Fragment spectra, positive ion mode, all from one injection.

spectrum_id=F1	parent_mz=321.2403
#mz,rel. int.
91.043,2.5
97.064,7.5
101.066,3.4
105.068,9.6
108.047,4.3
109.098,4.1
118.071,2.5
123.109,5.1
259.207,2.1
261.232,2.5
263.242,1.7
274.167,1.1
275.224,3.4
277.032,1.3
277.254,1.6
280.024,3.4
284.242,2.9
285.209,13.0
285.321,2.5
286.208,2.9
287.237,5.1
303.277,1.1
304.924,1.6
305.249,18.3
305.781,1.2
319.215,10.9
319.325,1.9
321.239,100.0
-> Ion formula probably C18H34NaO3+. This ion alone may not settle the call. Observed at 26.3 min.

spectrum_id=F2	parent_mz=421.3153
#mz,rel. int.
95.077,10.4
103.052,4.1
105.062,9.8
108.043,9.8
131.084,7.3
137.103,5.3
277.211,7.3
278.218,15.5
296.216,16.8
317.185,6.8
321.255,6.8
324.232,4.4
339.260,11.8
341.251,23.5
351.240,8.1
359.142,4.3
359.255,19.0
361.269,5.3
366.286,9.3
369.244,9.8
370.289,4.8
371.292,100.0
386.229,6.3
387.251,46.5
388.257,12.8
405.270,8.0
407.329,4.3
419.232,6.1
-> No confident match or formula. Observed at 25.4 min.

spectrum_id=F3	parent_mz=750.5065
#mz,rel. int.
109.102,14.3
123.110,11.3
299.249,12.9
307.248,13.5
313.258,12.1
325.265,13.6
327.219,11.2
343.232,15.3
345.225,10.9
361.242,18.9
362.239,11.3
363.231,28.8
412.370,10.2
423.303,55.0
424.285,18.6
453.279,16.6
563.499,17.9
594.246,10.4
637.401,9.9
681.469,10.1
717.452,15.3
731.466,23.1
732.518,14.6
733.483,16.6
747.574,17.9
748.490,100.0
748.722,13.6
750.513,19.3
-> Neutral losses: NH3 to 733.483. By mass alone: 109.102 C8H13+. Tentative formulas, best first: C42H73NO8P+ (score 0.39, explains 70%). Observed at 25.8 min.

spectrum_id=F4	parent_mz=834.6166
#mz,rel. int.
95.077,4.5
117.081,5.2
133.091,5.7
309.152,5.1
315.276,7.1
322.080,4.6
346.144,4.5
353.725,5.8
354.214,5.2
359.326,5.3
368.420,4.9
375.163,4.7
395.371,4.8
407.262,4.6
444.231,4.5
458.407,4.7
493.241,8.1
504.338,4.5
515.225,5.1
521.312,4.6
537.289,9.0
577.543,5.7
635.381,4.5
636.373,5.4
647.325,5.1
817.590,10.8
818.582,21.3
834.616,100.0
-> Neutral losses: NH3 to 817.590. Observed at 26.9 min.

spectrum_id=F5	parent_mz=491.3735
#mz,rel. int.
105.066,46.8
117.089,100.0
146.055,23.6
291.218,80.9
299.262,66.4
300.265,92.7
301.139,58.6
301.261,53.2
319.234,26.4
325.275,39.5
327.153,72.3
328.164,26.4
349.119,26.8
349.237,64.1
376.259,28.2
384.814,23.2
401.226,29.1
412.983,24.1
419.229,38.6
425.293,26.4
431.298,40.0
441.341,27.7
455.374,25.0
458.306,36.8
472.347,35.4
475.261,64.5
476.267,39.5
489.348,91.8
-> Ion formula probably C30H51O5+. Observed at 26.8 min.

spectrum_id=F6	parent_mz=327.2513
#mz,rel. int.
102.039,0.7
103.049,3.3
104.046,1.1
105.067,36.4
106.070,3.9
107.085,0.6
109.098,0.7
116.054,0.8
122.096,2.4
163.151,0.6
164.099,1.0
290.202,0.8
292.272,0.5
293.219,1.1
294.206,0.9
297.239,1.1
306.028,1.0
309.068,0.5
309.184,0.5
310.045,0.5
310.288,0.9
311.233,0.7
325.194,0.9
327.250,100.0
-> By mass alone: 122.096 C8H12N+, 103.049 C3H7N2O2+. Observed at 25.7 min.

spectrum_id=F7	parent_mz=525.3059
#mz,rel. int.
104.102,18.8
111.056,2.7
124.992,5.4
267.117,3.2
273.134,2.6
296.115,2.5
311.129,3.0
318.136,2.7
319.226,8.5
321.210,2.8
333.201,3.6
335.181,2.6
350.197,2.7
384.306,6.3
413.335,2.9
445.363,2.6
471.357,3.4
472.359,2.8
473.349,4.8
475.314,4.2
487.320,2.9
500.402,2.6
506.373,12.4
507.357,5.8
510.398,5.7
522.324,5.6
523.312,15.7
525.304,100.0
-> By mass alone: 111.056 C5H7N2O+. Observed at 25.8 min.

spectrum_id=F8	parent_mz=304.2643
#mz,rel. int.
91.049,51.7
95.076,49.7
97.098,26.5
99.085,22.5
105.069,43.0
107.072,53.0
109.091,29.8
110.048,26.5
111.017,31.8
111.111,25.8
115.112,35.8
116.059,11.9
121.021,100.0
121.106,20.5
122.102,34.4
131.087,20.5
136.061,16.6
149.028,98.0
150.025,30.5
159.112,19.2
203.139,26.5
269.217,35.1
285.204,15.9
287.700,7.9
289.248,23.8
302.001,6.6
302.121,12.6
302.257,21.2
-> Ion formula probably C20H34NO+. Much of the strong signal is not assigned to this ion. Observed at 26.8 min.

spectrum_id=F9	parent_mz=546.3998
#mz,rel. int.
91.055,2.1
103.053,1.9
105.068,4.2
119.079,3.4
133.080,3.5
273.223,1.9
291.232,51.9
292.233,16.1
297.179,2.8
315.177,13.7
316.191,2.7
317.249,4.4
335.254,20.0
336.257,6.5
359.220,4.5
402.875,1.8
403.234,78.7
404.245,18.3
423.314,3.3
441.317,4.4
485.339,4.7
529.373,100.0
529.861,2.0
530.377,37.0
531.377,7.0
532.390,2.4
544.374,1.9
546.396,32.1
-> Neutral losses: NH3 to 529.373. Observed at 25.8 min.

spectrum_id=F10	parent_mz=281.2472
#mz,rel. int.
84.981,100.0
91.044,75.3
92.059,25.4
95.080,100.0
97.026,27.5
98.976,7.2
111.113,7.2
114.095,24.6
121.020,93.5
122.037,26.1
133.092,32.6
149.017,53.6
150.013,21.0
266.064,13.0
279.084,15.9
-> Ion formula probably C18H33O2+. This ion alone may not settle the call. Much of the strong signal is not assigned to this ion. Observed at 26.3 min.

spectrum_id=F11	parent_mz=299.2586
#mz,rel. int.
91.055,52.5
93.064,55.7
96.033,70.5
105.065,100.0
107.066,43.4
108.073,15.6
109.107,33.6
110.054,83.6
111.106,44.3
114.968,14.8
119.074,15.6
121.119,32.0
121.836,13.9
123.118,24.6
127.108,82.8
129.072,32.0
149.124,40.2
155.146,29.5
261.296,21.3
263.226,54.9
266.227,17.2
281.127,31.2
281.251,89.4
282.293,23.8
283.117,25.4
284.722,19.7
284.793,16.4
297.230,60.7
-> Ion formula probably C18H35O3+. Much of the strong signal is not assigned to this ion. Observed at 26.3 min.

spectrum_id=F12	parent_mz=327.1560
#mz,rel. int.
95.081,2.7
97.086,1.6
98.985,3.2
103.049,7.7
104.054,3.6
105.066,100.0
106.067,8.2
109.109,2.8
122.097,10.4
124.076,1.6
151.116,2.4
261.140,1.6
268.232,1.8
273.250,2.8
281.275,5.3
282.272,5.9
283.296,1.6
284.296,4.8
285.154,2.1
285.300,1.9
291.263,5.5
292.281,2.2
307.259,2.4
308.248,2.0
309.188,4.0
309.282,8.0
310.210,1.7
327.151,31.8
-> Ion formula probably C18H24NaO4+. This spectrum alone may not be enough to confirm it. Much of the strong signal is not assigned to this ion. Observed at 26.7 min.

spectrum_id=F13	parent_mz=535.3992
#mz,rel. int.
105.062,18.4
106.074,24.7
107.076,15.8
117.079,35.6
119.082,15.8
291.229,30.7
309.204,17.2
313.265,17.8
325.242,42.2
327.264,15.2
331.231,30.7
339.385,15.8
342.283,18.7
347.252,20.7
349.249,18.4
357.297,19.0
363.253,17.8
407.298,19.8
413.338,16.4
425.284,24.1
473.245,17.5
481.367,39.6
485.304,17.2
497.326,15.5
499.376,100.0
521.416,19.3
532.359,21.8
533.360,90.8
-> Neutral losses: 2 H2O to 499.376, 3 H2O to 481.367. Observed at 26.2 min.

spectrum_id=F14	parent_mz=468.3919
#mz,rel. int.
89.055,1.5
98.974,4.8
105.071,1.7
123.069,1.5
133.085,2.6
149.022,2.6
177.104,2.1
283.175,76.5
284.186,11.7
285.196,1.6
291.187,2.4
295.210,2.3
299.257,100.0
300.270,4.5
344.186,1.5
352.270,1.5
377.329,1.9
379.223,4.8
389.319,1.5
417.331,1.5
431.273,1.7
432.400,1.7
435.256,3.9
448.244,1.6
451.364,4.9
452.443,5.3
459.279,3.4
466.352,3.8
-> Ion formula probably C24H54NO7+. Much of the strong signal is not assigned to this ion. Observed at 26.8 min.

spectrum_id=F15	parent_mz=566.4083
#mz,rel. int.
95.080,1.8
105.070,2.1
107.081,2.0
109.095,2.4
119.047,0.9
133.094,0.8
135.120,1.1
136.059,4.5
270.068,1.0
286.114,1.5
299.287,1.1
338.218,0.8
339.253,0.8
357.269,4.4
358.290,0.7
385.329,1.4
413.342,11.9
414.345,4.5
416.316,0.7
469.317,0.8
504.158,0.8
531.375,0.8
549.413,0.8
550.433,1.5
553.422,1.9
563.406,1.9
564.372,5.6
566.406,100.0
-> By mass alone: 107.081 C3H11N2O2+, 105.070 C8H9+. Observed at 26.8 min.

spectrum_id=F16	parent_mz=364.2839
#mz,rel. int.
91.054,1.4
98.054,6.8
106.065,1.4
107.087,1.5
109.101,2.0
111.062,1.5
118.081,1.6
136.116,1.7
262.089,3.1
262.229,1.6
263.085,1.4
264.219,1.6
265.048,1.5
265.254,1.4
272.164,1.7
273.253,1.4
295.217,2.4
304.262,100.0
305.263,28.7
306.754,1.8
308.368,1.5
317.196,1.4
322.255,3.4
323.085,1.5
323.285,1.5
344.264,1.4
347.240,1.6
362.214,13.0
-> Ion formula probably C22H38NO3+. Observed at 26.8 min.
Assigned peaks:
- m/z 304.262 C20H34NO+ (loss of C2H4O2)

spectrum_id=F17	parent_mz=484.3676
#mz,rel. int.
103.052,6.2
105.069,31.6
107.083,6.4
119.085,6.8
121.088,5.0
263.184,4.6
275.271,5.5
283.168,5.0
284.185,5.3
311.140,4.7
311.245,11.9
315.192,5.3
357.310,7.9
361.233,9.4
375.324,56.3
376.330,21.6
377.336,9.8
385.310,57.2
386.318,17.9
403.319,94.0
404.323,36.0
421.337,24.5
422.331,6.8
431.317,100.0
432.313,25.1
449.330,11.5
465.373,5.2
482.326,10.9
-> Ion formula probably C27H50NO6+. A better scan would help confirm this. Observed at 26.5 min.
Assigned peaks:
- m/z 119.085 C9H11+
- m/z 263.184 C13H27O5+
- m/z 284.185 C15H26NO4+
- m/z 375.324 C25H43O2+
- m/z 385.310 C26H41O2+ (loss of CH9NO4)
- m/z 403.319 C26H43O3+ (loss of CH7NO3)
- m/z 431.317 C27H43O4+ (loss of 2 H2O + NH3)
- m/z 432.313 C26H42NO4+ (loss of CH8O2)
- m/z 449.330 C27H45O5+ (loss of H2O + NH3)

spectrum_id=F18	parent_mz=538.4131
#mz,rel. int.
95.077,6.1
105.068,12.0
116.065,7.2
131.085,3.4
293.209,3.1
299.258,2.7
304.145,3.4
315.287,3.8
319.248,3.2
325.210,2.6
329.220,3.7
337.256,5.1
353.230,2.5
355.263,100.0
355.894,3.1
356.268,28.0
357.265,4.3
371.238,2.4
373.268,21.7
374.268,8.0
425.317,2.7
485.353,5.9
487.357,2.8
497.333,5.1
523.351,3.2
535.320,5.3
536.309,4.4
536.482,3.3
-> Ion C31H56NO6+, likely [M+NH4]+ of C31H52O6; structure open. Much of the strong signal is not assigned to this ion. Observed at 26.4 min.

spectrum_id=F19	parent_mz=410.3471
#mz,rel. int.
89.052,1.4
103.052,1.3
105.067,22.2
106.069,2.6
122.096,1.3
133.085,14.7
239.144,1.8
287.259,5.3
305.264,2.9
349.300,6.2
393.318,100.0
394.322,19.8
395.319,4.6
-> Tentative formulas, best first: C25H48NOS+ (score 0.11, explains 33%). Observed at 25.6 min.

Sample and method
Species: Niallia circulans
Instrument: micrOTOF-Q II
Preparation in this study: Cultivation in A1 liquid medium, ethyl acetate extraction, LC-MS on micrOTOF-Q II.
Run details: material: culture extract; medium: A1 liquid medium; extract: ethyl acetate
Study: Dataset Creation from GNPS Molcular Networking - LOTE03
Tags: Marine, Bacteria
Repository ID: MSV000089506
